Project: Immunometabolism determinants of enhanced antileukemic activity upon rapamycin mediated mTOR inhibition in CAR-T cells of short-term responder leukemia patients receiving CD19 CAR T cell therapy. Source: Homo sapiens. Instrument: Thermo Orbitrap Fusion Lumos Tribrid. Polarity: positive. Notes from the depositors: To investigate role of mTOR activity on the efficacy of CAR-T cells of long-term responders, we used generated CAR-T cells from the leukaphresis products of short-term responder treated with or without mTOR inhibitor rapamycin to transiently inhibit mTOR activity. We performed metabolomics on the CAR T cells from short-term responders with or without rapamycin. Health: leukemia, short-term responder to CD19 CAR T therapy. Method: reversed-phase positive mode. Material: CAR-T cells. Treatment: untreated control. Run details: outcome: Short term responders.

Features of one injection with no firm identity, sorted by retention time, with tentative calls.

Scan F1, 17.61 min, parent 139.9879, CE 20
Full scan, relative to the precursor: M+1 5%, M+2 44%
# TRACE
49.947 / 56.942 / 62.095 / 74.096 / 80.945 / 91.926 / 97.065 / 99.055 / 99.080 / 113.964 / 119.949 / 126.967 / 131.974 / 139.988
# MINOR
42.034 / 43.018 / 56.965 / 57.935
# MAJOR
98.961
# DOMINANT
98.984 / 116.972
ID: Reads as inorganic or metal-containing ion. Confidence 0.80.

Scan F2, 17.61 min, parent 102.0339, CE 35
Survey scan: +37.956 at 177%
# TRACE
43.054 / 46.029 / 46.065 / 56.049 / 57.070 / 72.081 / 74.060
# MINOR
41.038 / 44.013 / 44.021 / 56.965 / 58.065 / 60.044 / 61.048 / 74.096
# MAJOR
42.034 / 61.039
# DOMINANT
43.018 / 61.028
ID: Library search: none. No confident formula.

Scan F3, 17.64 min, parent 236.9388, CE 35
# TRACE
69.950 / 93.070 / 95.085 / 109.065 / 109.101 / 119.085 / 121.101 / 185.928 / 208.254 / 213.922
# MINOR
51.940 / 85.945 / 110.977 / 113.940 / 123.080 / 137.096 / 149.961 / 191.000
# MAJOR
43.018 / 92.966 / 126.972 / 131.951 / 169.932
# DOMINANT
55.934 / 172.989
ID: Reads as inorganic or metal-containing ion. Confidence 0.80.

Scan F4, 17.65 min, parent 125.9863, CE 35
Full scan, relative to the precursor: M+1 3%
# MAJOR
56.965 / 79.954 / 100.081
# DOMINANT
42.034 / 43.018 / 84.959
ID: Reads as inorganic or metal-containing ion. Confidence 0.80.

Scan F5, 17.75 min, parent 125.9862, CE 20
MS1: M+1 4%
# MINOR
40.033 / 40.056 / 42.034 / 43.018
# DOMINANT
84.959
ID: Reads as inorganic or metal-containing ion. A better scan would help confirm this. Confidence 0.78.

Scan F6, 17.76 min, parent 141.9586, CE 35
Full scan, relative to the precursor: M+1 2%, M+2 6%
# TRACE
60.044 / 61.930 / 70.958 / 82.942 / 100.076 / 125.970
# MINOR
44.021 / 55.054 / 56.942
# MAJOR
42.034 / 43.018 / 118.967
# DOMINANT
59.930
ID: Reads as inorganic or metal-containing ion. A better scan would help confirm this. Confidence 0.78.

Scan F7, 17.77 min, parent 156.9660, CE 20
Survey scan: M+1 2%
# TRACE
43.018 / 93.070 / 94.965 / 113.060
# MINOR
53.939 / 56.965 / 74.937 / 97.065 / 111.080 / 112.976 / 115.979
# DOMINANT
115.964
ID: Reads as inorganic or metal-containing ion. Confidence 0.80.

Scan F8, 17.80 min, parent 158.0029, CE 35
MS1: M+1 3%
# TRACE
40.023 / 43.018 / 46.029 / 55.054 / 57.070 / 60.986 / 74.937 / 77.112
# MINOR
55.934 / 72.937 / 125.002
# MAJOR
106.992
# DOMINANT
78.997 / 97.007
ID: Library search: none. No confident formula. Fragments with one fitting formula: 43.018 C2H3O+.

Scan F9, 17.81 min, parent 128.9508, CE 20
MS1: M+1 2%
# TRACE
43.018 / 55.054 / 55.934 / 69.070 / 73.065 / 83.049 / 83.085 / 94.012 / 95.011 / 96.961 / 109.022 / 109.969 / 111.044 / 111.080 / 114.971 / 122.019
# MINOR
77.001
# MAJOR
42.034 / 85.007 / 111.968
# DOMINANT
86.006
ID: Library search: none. No confident formula.

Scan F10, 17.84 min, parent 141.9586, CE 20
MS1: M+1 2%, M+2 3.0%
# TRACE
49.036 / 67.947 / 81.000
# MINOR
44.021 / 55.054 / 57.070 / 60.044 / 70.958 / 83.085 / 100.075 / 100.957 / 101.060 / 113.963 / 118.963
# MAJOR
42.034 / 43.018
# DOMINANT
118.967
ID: Reads as metal adduct ion. Confidence 0.60.

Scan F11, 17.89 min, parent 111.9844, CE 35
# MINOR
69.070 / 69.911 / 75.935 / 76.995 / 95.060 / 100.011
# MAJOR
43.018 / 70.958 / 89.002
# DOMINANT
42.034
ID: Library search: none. No confident formula. The spectrum may be mixed.

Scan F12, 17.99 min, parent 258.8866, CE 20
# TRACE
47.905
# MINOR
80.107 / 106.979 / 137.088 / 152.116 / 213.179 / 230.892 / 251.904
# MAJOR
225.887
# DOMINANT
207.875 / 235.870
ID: Reads as inorganic or metal-containing ion. Confidence 0.80.

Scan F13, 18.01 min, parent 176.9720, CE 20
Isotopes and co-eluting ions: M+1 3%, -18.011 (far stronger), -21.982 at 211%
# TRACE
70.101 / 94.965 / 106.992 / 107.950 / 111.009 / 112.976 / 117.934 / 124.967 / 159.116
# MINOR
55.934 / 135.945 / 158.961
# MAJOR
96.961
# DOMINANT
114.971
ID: Reads as inorganic or metal-containing ion. Confidence 0.80.

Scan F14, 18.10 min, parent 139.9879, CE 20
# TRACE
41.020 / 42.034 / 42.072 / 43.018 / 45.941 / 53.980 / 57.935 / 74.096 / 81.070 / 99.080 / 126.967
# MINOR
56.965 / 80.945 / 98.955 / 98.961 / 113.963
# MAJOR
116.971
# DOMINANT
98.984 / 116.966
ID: Reads as inorganic or metal-containing ion. Confidence 0.80.

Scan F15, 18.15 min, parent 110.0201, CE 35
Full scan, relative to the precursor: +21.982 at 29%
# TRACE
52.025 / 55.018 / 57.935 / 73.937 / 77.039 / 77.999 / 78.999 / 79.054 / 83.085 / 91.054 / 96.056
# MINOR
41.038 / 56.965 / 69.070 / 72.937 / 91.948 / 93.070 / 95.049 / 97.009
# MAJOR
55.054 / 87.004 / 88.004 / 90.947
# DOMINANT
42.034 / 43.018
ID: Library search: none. No confident formula. Fragments with one fitting formula: 77.039 C6H5+, 55.018 C3H3O+, 43.018 C2H3O+, 42.034 C2H4N+, 41.038 C3H5+.

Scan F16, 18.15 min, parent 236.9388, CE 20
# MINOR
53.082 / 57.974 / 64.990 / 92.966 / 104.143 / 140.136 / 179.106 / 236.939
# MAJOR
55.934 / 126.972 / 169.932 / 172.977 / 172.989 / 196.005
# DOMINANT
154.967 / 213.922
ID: Reads as inorganic or metal-containing ion. Confidence 0.80.
